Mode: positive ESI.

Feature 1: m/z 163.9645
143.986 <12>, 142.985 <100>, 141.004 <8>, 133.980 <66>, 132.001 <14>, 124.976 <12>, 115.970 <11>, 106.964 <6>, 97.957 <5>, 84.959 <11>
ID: Reads as inorganic or metal-containing ion. Confidence 0.80. Retention 29 s.

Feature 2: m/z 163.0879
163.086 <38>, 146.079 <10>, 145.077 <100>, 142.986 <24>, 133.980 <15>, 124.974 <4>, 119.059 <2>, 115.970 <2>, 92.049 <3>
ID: Precursor loses H2O to 145.077. Likely formula C9H10N2O ([M+H]+, ion C9H11N2O+). Confidence 0.71. Retention 33 s.
Candidates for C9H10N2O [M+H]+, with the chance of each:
  1-(1H-pyrrolo[2,3-b]pyridin-3-yl)ethanol, CC(O)c1c[nH]c2ncccc12, p=17%
  5-methyl-2-phenyl-3H-oxadiazole, CC1=CNN(c2ccccc2)O1, p=10%
  1-hydroxy-7-methyl-2H-1,8-naphthyridine, Cc1ccc2c(n1)N(O)CC=C2, p=6%
  1-(1H-benzimidazol-2-yl)ethanol, CC(O)c1nc2ccccc2[nH]1, p=4%
  something else, p=63%

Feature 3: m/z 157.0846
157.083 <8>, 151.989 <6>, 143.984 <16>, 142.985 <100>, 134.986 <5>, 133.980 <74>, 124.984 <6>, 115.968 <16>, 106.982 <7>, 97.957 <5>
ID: Reads as inorganic or metal-containing ion. Confidence 0.80. Retention 39 s.

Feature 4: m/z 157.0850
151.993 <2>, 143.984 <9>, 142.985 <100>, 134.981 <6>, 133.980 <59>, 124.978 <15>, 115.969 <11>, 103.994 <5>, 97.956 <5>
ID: Reads as inorganic or metal-containing ion. Confidence 0.80. Retention 61 s.

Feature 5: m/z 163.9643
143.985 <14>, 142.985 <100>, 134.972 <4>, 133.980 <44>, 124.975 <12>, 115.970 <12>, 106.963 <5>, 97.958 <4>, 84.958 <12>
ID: Reads as inorganic or metal-containing ion. Confidence 0.80. Retention 68 s.

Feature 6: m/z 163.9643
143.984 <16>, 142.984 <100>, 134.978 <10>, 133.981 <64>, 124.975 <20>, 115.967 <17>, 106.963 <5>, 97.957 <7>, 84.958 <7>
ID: Reads as inorganic or metal-containing ion. Confidence 0.80. Retention 89 s.

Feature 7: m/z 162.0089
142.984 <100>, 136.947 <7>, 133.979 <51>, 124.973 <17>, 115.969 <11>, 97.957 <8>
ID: Reads as inorganic or metal-containing ion. Confidence 0.80. Retention 99 s.

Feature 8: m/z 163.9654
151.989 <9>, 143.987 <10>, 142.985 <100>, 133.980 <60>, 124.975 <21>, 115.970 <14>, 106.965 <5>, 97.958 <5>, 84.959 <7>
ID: Reads as inorganic or metal-containing ion. Confidence 0.80. Retention 134 s.

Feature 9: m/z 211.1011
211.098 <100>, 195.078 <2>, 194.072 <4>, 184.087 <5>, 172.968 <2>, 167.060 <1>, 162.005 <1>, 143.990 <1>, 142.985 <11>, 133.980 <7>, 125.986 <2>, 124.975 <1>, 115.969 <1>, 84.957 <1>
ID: Precursor loses NH3 to 194.072, HCN to 184.087. No confident formula. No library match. Retention 155 s.

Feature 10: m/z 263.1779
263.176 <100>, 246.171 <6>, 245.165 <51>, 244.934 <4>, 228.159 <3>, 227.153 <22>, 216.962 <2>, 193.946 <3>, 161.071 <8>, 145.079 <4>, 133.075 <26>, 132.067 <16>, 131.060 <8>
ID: Precursor loses H2O to 245.165. Likely formula C15H22N2O2 ([M+H]+, ion C15H23N2O2+). Confidence 0.76. Retention 186 s.

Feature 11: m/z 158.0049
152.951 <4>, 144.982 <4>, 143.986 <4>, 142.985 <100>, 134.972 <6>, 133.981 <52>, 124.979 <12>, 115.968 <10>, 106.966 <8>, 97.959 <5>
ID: Reads as inorganic or metal-containing ion. Confidence 0.80. Retention 248 s.

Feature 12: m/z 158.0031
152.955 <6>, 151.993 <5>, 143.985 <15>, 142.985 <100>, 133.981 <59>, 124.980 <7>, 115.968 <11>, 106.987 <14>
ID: Reads as inorganic or metal-containing ion. Confidence 0.80. Retention 288 s.

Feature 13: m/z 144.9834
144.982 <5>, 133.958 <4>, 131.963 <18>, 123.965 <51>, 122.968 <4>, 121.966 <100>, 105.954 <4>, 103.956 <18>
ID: Reads as inorganic or metal-containing ion. A better scan would help confirm this. Confidence 0.75. Retention 538 s.

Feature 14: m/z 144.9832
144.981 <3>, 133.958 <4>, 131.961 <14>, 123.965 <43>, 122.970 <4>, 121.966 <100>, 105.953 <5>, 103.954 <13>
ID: Reads as inorganic or metal-containing ion. Confidence 0.80. Retention 575 s.

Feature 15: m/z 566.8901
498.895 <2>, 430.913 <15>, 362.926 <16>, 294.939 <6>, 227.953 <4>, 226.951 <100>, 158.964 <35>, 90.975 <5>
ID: Reads as inorganic or metal-containing ion. Confidence 0.80. Retention 600 s.

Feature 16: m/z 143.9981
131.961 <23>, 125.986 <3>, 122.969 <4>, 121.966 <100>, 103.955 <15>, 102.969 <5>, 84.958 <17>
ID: Reads as inorganic or metal-containing ion. Confidence 0.80. Retention 607 s.

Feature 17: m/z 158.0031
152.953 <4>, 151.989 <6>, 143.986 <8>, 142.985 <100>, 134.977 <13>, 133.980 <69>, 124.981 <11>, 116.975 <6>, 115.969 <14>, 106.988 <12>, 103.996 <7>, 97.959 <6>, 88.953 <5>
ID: Reads as inorganic or metal-containing ion. Confidence 0.80. Retention 654 s.
